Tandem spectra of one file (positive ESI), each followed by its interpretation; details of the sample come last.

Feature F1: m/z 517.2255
517.226 (999, C22H38NaO12+ (precursor)), 365.104 (145, C12H22NaO11+ (C10H16O lost)), 89.060 (137, C4H9O2+), 103.039 (106, C4H7O3+), 133.086 (78, C6H13O3+), 305.083 (46), 286.869 (22), 159.873 (20)
Assignment: Likely formula C22H38O12 ([M+Na]+, ion C22H38NaO12+). Retention time: 2.6 min.

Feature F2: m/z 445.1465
445.147 (999, C21H26NaO9+ (precursor)), 415.136 (171, C20H24NaO8+ (CH2O lost)), 248.065 (107, C11H13NaO5+•), 91.057 (78), 359.028 (71), 218.055 (57, C10H11NaO4+•), 167.056 (49, C5H11O6+), 249.074 (38, C11H14NaO5+ (C10H12O4 lost)), 73.047 (25), 225.041 (22), 333.221 (21), 117.957 (17)
Assignment: Likely formula C21H26O9 ([M+Na]+, ion C21H26NaO9+). This scan alone may not settle the call. Retention time: 2.7 min.
Structure candidates for C21H26O9 [M+Na]+, most likely first: COc1cc(C(O)C(CO)Oc2c(OC)cc(C(=O)CCO)cc2OC)ccc1O 0.41 | something else 0.59

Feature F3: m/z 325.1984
325.199 (999, C16H30NaO5+ (precursor)), 181.049 (155), 251.126 (102, C12H20NaO4+ (C4H10O lost)), 307.188 (50, C16H28NaO4+ (H2O lost)), 81.034 (37, C5H5O+), 307.152 (36), 99.044 (24, C5H7O2+), 225.109 (19, C10H18NaO4+ (C6H12O lost)), 123.042 (16, C5H8NaO2+), 109.028 (14, C6H5O2+), 140.047 (13), 281.172 (11, C14H26NaO4+ (C2H4O lost)), 267.122 (11), 283.211 (10), 149.024 (10), 137.060 (10, C8H9O2+ (C8H21NaO3 lost)), 237.111 (10), 125.059 (10, C7H9O2+)
Assignment: Tentative composition C16H30NaO5+. This scan alone may not settle the call. Retention time: 2.7 min.

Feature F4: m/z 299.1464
299.147 (999, C13H24NaO6+ (precursor)), 267.120 (504, C12H20NaO5+ (CH4O lost)), 123.042 (153, C5H8NaO2+ (C8H16O4 lost)), 281.137 (84, C13H22NaO5+ (H2O lost)), 139.016 (63), 127.112 (52, C8H15O+ (C5H9NaO5 lost)), 137.023 (50, C7H5O3+ (C6H19NaO3 lost)), 97.065 (49, C6H9O+), 195.101 (45, C11H15O3+ (C2H9NaO3 lost)), 175.111 (42, C12H15O+ (CH9NaO5 lost)), 155.107 (39, C9H15O2+ (C4H9NaO4 lost)), 151.075 (37, C9H11O2+ (C4H13NaO4 lost)), 137.096 (35, C9H13O+ (C4H11NaO5 lost)), 95.049 (35, C6H7O+), 263.165 (35), 125.097 (35, C8H13O+ (C5H11NaO5 lost)), 230.077 (34), 83.011 (32, C2H4NaO2+)
Assignment: Tentative composition C13H24NaO6+. Retention time: 2.7 min.

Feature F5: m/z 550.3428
87.044 (999, C4H7O2+), 89.060 (492, C4H9O2+), 133.086 (262, C6H13O3+), 113.059 (169, C6H9O2+), 131.070 (147, C6H11O3+), 73.065 (59, C4H9O+), 177.112 (53, C8H17O4+), 73.029 (47, C3H5O2+), 157.086 (47, C8H13O3+), 117.091 (43, C6H13O2+)
Assignment: Likely formula C23H48O13 ([M+NH4]+, ion C23H52NO13+). Retention time: 2.7 min.

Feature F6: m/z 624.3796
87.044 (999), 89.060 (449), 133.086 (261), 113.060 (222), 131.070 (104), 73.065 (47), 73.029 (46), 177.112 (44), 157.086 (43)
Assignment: Small ions: 133.086 C6H13O3+, 131.070 C6H11O3+, 113.060 C6H9O2+, 89.060 C4H9O2+, 87.044 C4H7O2+. Retention time: 2.7 min.

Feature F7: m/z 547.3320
89.060 (999, C4H9O2+), 133.086 (530, C6H13O3+), 177.112 (112, C8H17O4+), 87.044 (109, C4H7O2+)
Assignment: Tentatively dodecaethylene glycol, OCCOCCOCCOCCOCCOCCOCCOCCOCCOCCOCCOCCO (C24H50O13, [M+H]+). Class: Organooxygen compounds. Retention time: 2.7 min.
Structure candidates for C24H50O13 [M+H]+, most likely first: dodecaethylene glycol, OCCOCCOCCOCCOCCOCCOCCOCCOCCOCCOCCOCCO 0.60 | something else 0.40

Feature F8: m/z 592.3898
89.060 (999, C4H9O2+), 133.086 (784, C6H13O3+), 177.112 (221, C8H17O4+), 87.044 (117, C4H7O2+), 181.049 (91, C9H9O4+), 547.330 (53, C24H51O13+ (C2H7N lost)), 103.039 (51, C4H7O3+)
Assignment: Likely formula C26H54O13 ([M+NH4]+, ion C26H58NO13+). Retention time: 2.7 min.
Structure candidates for C26H54O13 [M+NH4]+, most likely first: CCOCCOCCOCCOCCOCCOCCOCCOCCOCCOCCOCCOCCO 0.43 | OCCOCCOCCOCCOCCOCCCCOCCOCCOCCOCCOCCOCCO 0.05 | something else 0.52

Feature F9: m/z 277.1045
277.105 (999, C13H18NaO5+ (precursor)), 181.050 (69, C9H9O4+ (C4H9NaO lost)), 109.065 (54, C7H9O+ (C6H9NaO4 lost)), 125.096 (47, C8H13O+ (C5H5NaO4 lost)), 159.117 (37, C12H15+ (CH3NaO5 lost)), 173.096 (34, C12H13O+ (CH5NaO4 lost)), 125.060 (32, C7H9O2+ (C6H9NaO3 lost)), 191.107 (30, C12H15O2+ (CH3NaO3 lost)), 259.168 (30), 151.039 (27, C8H7O3+ (C5H11NaO2 lost)), 145.101 (27, C11H13+ (C2H5NaO5 lost)), 107.086 (26, C8H11+ (C5H7NaO5 lost)), 161.096 (24, C11H13O+ (C2H5NaO4 lost)), 163.113 (24), 69.034 (24, C4H5O+), 121.065 (23, C8H9O+ (C5H9NaO4 lost)), 107.049 (23, C7H7O+ (C6H11NaO4 lost)), 133.066 (23, C9H9O+ (C4H9NaO4 lost))
Assignment: Tentative composition C13H18NaO5+. Retention time: 2.7 min.

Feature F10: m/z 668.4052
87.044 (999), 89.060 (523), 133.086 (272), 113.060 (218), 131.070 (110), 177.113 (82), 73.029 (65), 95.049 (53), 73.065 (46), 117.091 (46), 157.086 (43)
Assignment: Small ions: 133.086 C6H13O3+, 131.070 C6H11O3+, 113.060 C6H9O2+, 95.049 C6H7O+, 89.060 C4H9O2+, 87.044 C4H7O2+, 73.029 C3H5O2+. Retention time: 2.8 min.

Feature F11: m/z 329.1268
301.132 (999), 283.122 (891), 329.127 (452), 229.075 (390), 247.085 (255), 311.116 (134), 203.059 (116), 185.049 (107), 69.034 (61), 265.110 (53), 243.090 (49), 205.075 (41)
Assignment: Reads as metal adduct ion. Retention time: 2.8 min.

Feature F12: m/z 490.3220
103.075 (999, C5H11O2+ (*CCOCCOC)), 59.050 (743, C3H7O+), 89.060 (720, C4H9O2+), 133.086 (500, C6H13O3+), 147.102 (331, C7H15O3+ (*CCOCCOCCOC)), 177.111 (109, C8H17O4+), 87.044 (98, C4H7O2+), 464.059 (62), 266.258 (61), 380.006 (60), 295.230 (59), 221.929 (55), 254.177 (52), 310.198 (51), 210.961 (51), 76.889 (48), 67.987 (46)
Assignment: [M+NH4]+ of C21H44O11, probably COCCOCCOCCOCCOCCOCCOCCOCCOCCOCCO. Class: Organooxygen compounds. Retention time: 2.8 min.
Structure candidates for C21H44O11 [M+NH4]+, most likely first: COCCOCCOCCOCCOCCOCCOCCOCCOCCOCCO 0.72 | something else 0.28

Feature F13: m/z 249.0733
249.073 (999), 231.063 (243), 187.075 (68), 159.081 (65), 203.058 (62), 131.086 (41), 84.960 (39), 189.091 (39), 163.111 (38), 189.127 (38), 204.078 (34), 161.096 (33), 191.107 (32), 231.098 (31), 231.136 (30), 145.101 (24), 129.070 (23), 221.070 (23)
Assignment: Likely formula C11H14O5 ([M+Na]+, ion C11H14NaO5+). Retention time: 2.8 min.

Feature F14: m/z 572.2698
167.070 (999, C9H11O3+), 193.086 (241, C11H13O3+), 163.075 (191, C10H11O2+), 405.191 (150, C22H29O7+ (C5H13NO5 lost)), 355.154 (105), 181.086 (104, C10H13O3+), 387.180 (73), 161.060 (63, C10H9O2+), 233.117 (45, C14H17O3+), 179.070 (43, C10H11O3+), 151.075 (41, C9H11O2+)
Assignment: [M+NH4]+ of C27H38O12; a weak lead is Ssioriside, COc1cc(CC(CO)C(COC2OCC(O)C(O)C2O)Cc2cc(OC)c(O)c(OC)c2)cc(OC)c1O or something close to it. Retention time: 2.9 min.
Structure candidates for C27H38O12 [M+NH4]+, most likely first: Ssioriside, COc1cc(CC(CO)C(COC2OCC(O)C(O)C2O)Cc2cc(OC)c(O)c(OC)c2)cc(OC)c1O 0.69 | something else 0.31

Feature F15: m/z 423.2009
167.070 (999, C9H11O3+), 193.086 (209, C11H13O3+), 163.075 (164, C10H11O2+), 161.060 (79, C10H9O2+), 131.049 (63, C9H7O+), 181.086 (59, C10H13O3+), 107.049 (46, C7H7O+), 151.075 (40, C9H11O2+)
Assignment: Tentatively 5,5'-Dimethoxysecoisolariciresinol, COc1cc(CC(CO)C(CO)Cc2cc(OC)c(O)c(OC)c2)cc(OC)c1O (C22H30O8, [M+H]+). Retention time: 2.9 min.
Structure candidates for C22H30O8 [M+H]+, most likely first: 5,5'-Dimethoxysecoisolariciresinol, COc1cc(CC(CO)C(CO)Cc2cc(OC)c(O)c(OC)c2)cc(OC)c1O 0.56 | COc1cc(CC(O)C(O)CC(O)CCc2cc(OC)c(O)c(OC)c2)ccc1O 0.04 | something else 0.40

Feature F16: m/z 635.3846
89.060 (999, C4H9O2+ (*CCOCCO)), 133.086 (629, C6H13O3+ (*CCOCCOCCO)), 177.112 (162, C8H17O4+ (*CCOCCOCCOCCO)), 87.044 (138, C4H7O2+), 470.476 (75), 546.361 (64), 542.893 (64), 383.303 (61), 146.185 (58), 91.106 (57), 57.068 (52), 50.975 (43)
Assignment: [M+H]+ of C28H58O15, probably HO-PEG14-OH, OCCOCCOCCOCCOCCOCCOCCOCCOCCOCCOCCOCCOCCOCCO. Retention time: 2.9 min.
Structure candidates for C28H58O15 [M+H]+, most likely first: HO-PEG14-OH, OCCOCCOCCOCCOCCOCCOCCOCCOCCOCCOCCOCCOCCOCCO 0.81 | something else 0.19

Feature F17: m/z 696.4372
89.060 (999, C4H9O2+ (*CCOCCO)), 133.086 (559, C6H13O3+ (*CCOCCOCCO)), 87.044 (150, C4H7O2+), 177.112 (135, C8H17O4+ (*CCOCCOCCOCCO)), 131.070 (47, C6H11O3+)
Assignment: [M+NH4]+ of C30H62O16, probably HO-PEG15-OH, OCCOCCOCCOCCOCCOCCOCCOCCOCCOCCOCCOCCOCCOCCOCCO. Retention time: 2.9 min.
Structure candidates for C30H62O16 [M+NH4]+, most likely first: HO-PEG15-OH, OCCOCCOCCOCCOCCOCCOCCOCCOCCOCCOCCOCCOCCOCCOCCO 0.89 | something else 0.11

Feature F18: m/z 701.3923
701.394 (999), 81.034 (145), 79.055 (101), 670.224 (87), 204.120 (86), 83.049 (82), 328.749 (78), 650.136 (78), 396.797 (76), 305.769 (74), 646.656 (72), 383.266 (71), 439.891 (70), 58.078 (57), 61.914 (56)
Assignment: Composition C30H62NaO16+; not identified further. Another ion of the same compound would help confirm this. Retention time: 2.9 min.

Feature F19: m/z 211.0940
109.101 (999, C8H13+ (CH3NaO4 lost)), 211.094 (965, C9H16NaO4+ (precursor)), 135.117 (886), 95.086 (345, C7H11+ (C2H5NaO4 lost)), 175.148 (281), 193.159 (262), 133.101 (256), 119.086 (245, C9H11+ (H5NaO4 lost)), 107.086 (218, C8H11+ (CH5NaO4 lost)), 137.096 (208, C9H13O+ (H3NaO3 lost)), 81.070 (169, C6H9+ (C3H7NaO4 lost)), 151.148 (148), 123.080 (142, C8H11O+ (CH5NaO3 lost)), 69.070 (135, C5H9+ (C4H7NaO4 lost)), 121.101 (132), 109.065 (132, C7H9O+ (C2H7NaO3 lost)), 123.117 (122), 151.112 (120)
Assignment: Likely formula C9H16O4 ([M+Na]+, ion C9H16NaO4+). Retention time: 2.9 min.
Structure candidates for C9H16O4 [M+Na]+, most likely first: Azelaic acid, O=C(O)CCCCCCCC(=O)O 0.11 | 4,6-dihydroxy-3,5,7-trimethyloxepan-2-one, CC1OC(=O)C(C)C(O)C(C)C1O 0.04 | something else 0.85

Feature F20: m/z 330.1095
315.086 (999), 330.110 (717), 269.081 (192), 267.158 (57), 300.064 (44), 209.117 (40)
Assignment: Reads as metal adduct ion. Retention time: 2.9 min.

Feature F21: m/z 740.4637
89.060 (999, C4H9O2+ (*CCOCCO)), 133.086 (521, C6H13O3+ (*CCOCCOCCO)), 87.044 (181, C4H7O2+), 177.112 (122, C8H17O4+ (*CCOCCOCCOCCO)), 131.070 (44, C6H11O3+)
Assignment: [M+NH4]+ of C32H66O17, probably HO-PEG16-OH, OCCOCCOCCOCCOCCOCCOCCOCCOCCOCCOCCOCCOCCOCCOCCOCCO. Retention time: 2.9 min.
Structure candidates for C32H66O17 [M+NH4]+, most likely first: HO-PEG16-OH, OCCOCCOCCOCCOCCOCCOCCOCCOCCOCCOCCOCCOCCOCCOCCOCCO 0.84 | something else 0.16

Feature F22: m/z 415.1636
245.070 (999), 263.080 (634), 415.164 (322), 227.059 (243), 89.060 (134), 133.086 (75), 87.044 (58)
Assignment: Small ions: 133.086 C6H13O3+, 89.060 C4H9O2+, 87.044 C4H7O2+. Candidate ion formulas, none certain: C17H27N4O6S+ (92% of fragment height). Retention time: 2.9 min.

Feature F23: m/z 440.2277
167.070 (999, C9H11O3+), 193.086 (214, C11H13O3+), 163.075 (182, C10H11O2+), 355.154 (70, C21H23O5+ (CH11NO3 lost)), 161.060 (68, C10H9O2+), 181.086 (55, C10H13O3+), 405.190 (45, C22H29O7+ (H2O + NH3 lost))
Assignment: Tentatively 5,5'-Dimethoxysecoisolariciresinol, COc1cc(CC(CO)C(CO)Cc2cc(OC)c(O)c(OC)c2)cc(OC)c1O (C22H30O8, [M+NH4]+). Retention time: 3.0 min.
Structure candidates for C22H30O8 [M+NH4]+, most likely first: 5,5'-Dimethoxysecoisolariciresinol, COc1cc(CC(CO)C(CO)Cc2cc(OC)c(O)c(OC)c2)cc(OC)c1O 0.54 | something else 0.46

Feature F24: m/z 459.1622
232.071 (999, C11H13NaO4+•), 459.163 (699, C22H28NaO9+ (precursor)), 89.060 (672, C4H9O2+), 133.086 (398, C6H13O3+), 87.044 (64, C4H7O2+), 217.047 (59, C10H10NaO4+), 177.112 (51, C8H17O4+), 233.078 (47, C11H14NaO4+), 387.358 (43)
Assignment: Tentatively COc1cc(C(O)C(CO)Oc2c(OC)cc(C=CCO)cc2OC)cc(OC)c1O (C22H28O9, [M+Na]+). Retention time: 3.0 min.
Structure candidates for C22H28O9 [M+Na]+, most likely first: COc1cc(C(O)C(CO)Oc2c(OC)cc(C=CCO)cc2OC)cc(OC)c1O 0.52 | something else 0.48

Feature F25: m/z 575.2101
575.209 (999, C27H36NaO12+ (precursor)), 545.202 (412), 189.052 (350, C9H10NaO3+), 443.167 (212, C22H28NaO8+ (C5H8O4 lost)), 544.192 (177, C26H33NaO11+•), 413.158 (134), 393.153 (109), 397.126 (105, C20H22NaO7+ (C7H14O5 lost)), 181.050 (102, C9H9O4+), 155.031 (88, C5H8NaO4+), 530.650 (67), 389.061 (66), 95.021 (62), 235.197 (62), 57.000 (49)
Assignment: Likely formula C27H36O12 ([M+Na]+, ion C27H36NaO12+). Retention time: 3.0 min.
Structure candidates for C27H36O12 [M+Na]+, most likely first: Lyoniside, COc1cc(C2c3c(cc(OC)c(O)c3OC)CC(CO)C2COC2OCC(O)C(O)C2O)cc(OC)c1O 0.17 | Prupaside, COc1cc(CC2COC(c3cc(OC)c(O)c(OC)c3)C2COC2OCC(O)C(O)C2O)cc(OC)c1O 0.05 | COc1cc(C2c3c(cc(OC)c(OC4OCC(O)C(O)C4O)c3OC)CC(CO)C2CO)cc(OC)c1O 0.04 | something else 0.74

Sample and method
Species: Homo sapiens
Mass spectrometer: Q Exactive
Sample metadata: clinical group: Staphylococcus aureus device infection; treatment: bacteriophage therapy with antibiotics; material: nasal cavity swab; method: C18 reverse phase, positive ESI, Q Exactive; extract: ethanol-water (1:1); time: day 24
Data set: Bacteriophage
